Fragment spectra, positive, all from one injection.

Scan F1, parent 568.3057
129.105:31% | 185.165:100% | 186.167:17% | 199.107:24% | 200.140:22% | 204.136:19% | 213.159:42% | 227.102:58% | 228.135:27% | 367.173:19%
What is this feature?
No annotation. RT 191 s.

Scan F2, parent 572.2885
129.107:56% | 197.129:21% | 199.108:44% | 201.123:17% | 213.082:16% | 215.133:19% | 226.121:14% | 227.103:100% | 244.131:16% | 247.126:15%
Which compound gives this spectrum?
Tentative composition C25H42N5O10+. This scan alone may not settle the call. Estimated probability 0.70. RT 202 s.

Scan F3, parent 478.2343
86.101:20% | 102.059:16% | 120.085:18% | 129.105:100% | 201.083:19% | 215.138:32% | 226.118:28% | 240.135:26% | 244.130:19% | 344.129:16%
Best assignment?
Unassigned. RT 203 s.

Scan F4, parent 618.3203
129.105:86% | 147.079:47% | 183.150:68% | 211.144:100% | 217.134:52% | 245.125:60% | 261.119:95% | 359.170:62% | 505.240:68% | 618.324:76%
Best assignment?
Likely formula C29H43N7O8 ([M+H]+, ion C29H44N7O8+). Class: Polypeptides. This scan alone may not settle the call. Estimated probability 0.90. RT 199 s.

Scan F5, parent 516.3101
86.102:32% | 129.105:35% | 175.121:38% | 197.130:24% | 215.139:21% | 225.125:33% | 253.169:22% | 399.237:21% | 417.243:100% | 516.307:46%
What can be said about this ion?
Tentative composition C22H42N7O7+. This scan alone may not settle the call. RT 201 s.

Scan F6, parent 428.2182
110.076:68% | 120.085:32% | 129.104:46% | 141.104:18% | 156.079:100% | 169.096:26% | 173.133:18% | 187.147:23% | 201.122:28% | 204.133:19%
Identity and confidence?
By mass alone: 173.133 C13H17+. RT 195 s.

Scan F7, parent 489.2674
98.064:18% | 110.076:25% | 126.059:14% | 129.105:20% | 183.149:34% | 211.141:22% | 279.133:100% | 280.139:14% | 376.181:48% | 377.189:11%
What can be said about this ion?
Ion formula C25H37N4O6+; adduct and structure open. This scan alone may not settle the call. RT 195 s.

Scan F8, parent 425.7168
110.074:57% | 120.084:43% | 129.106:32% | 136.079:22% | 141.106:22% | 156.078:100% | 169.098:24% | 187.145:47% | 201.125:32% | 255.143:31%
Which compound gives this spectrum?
By mass alone: 169.098 C8H13N2O2+. RT 196 s.

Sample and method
Organism or sample type: Mus musculus
MS platform: maXis 4G
Study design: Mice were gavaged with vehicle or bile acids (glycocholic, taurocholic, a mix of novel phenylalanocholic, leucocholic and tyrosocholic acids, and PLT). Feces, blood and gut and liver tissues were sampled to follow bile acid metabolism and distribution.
Run details: material: stomach; treatment: taurocholic acid gavage; extract: methanol-water (7:3)
Title: Bile acids gavage experiment
Repository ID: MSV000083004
